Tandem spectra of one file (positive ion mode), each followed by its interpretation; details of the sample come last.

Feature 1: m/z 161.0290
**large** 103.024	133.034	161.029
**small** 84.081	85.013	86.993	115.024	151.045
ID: Reads as magnesium adduct ion (MgC4H9O5+). tR 28 s.

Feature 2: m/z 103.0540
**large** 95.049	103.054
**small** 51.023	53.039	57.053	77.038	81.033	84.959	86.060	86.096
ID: Composition C8H7+; not identified further. tR 29 s.

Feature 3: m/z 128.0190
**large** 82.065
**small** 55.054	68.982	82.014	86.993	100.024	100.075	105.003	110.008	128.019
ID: Precursor loses CO to 100.024, CH2O2 to 82.014. No formula scored well. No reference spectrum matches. tR 31 s.

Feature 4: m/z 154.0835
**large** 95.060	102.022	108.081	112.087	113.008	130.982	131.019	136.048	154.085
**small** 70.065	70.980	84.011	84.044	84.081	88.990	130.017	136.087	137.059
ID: Low-mass fragments fit 112.087 C5H10N3+, 95.060 C5H7N2+, 84.081 C5H10N+, 84.044 C4H6NO+, 70.065 C4H8N+. Often a marker: 84.044 (glutamate or glutamine fragment), 70.065 (proline immonium); isomers are possible. No formula scored well. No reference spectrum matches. tR 31 s.

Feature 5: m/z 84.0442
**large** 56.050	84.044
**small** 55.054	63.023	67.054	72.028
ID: C4H6NO+; most likely C4H5NO as [M+H]+. No structure assigned. A better scan would help confirm this. tR 31 s.
Peaks: 84.044 precursor; 56.050 C3H6N+

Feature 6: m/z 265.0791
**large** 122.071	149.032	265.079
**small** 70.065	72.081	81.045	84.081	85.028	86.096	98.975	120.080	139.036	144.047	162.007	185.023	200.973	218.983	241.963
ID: Tentatively Thymidine, Cc1cn(C2CC(O)C(CO)O2)c(=O)[nH]c1=O or a related isomer (C10H14N2O5, [M+Na]+). tR 31 s.

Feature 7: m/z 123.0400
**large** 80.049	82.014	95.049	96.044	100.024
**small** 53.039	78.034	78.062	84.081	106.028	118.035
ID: Tentative composition C2H7N2O4+. May be an in-source fragment. tR 31 s.

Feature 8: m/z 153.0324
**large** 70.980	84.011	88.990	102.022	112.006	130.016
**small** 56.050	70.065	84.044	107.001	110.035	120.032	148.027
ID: Reads as magnesium adduct ion (MgC5H9N2S+). tR 33 s.

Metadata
Species: Mus musculus
Mass spectrometer: Q Exactive
Study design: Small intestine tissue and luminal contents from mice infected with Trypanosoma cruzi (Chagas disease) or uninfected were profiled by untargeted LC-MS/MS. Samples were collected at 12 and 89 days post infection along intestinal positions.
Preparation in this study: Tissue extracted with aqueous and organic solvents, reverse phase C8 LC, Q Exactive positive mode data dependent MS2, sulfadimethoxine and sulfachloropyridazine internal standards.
Material: small intestine contents
Method: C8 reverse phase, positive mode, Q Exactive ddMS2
Treatment: uninfected control
Time: 89 days post infection
Study: Mice GIMap Small-Intestine Positive
